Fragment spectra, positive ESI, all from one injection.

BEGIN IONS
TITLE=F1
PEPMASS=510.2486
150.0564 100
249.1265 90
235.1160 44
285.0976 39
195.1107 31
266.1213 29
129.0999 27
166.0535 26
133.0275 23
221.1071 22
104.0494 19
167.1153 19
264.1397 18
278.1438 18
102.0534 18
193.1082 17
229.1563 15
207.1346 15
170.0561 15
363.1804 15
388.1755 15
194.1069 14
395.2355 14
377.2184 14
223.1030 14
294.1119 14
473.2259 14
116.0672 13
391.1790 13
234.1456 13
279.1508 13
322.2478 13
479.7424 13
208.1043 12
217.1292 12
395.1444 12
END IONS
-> Fragments with one fitting formula: 102.0534 C4H8NO2+. Retention 158 s.

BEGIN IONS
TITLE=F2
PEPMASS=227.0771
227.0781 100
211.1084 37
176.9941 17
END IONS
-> The ion is C11H12N2NaO2+. This ion alone may not settle the call. Retention 81 s.

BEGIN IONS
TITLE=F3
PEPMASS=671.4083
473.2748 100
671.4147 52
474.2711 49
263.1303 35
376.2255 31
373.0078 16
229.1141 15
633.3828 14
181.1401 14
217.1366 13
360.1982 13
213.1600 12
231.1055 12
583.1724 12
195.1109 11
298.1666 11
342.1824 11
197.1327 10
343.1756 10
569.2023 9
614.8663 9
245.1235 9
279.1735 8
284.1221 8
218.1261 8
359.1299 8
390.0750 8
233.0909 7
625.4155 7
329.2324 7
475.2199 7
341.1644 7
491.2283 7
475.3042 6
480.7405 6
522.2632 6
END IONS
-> Ion C35H55N6O7+, likely [M+H]+ of C35H54N6O7; structure open. A better scan would help confirm this. Retention 227 s.
Ranked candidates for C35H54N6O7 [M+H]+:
  CC(C)CC(NC(=O)C(Cc1ccccc1)NC(=O)C1CCCN1C(=O)C1CCCN1C(=O)C(NC(=O)C(N)C(C)C)C(C)C)C(=O)O, p=46%
  CCC(C)C(NC(=O)C(Cc1ccccc1)NC(=O)C1CCCN1C(=O)C1CCCN1C(=O)C(NC(=O)C(N)C(C)C)C(C)C)C(=O)O (in silico), p=4%
  not listed, p=50%
Peak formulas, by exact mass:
  195.1109 C10H15N2O2+
  213.1600 C11H21N2O2+
  229.1141 C5H17N4O6+
  233.0909 C12H13N2O3+
  245.1235 C9H17N4O4+
  263.1303 C16H15N4+
  341.1644 C23H21N2O+
  474.2711 C24H36N5O5+ (loss of C11H19NO2)
  475.2199 C23H31N4O7+ (loss of C12H24N2)
  491.2283 C22H31N6O7+ (loss of C13H24)
  671.4147 C35H55N6O7+ (precursor)

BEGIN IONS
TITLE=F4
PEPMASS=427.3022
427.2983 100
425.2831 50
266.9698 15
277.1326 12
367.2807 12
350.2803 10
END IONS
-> Ion formula probably C22H44NaO6+. Retention 445 s.

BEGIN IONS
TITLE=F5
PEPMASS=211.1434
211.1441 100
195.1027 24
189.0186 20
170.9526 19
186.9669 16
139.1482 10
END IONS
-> Ion formula probably C11H19N2O2+. Retention 68 s.

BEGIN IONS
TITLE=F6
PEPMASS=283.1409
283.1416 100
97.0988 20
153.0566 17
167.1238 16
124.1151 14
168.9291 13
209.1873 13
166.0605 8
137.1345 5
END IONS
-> Ion formula probably C15H20N2NaO2+. This ion alone may not settle the call. Retention 206 s.

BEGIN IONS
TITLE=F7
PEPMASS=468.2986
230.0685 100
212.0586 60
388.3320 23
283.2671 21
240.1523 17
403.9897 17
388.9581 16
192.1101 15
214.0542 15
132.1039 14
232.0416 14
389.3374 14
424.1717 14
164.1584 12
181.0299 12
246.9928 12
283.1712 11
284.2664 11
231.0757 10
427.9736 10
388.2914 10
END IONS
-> Ion C22H46NO7S+, likely [M+H]+ of C22H45NO7S; structure open. A better scan would help confirm this. Retention 378 s.
Ranked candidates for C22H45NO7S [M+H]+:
  CCCCCCCCCCCCCCCC(=O)OCCN(CCO)CCOS(=O)(=O)O (in silico), p=18%
  not listed, p=82%
Peak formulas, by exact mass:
  181.0299 C9H9O2S+
  212.0586 C6H14NO5S+
  214.0542 C9H12NO3S+
  230.0685 C6H16NO6S+
  283.1712 C12H27O7+ (loss of C10H19NS)

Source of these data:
Sample origin: Staphylococcus aureus
Instrument: maXis
Material: bacterial isolate extract
Extract: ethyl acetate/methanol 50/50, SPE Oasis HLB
Clinical group: atopic dermatitis
Dataset: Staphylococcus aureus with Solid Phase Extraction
Keywords: metabolomics, LC-MS
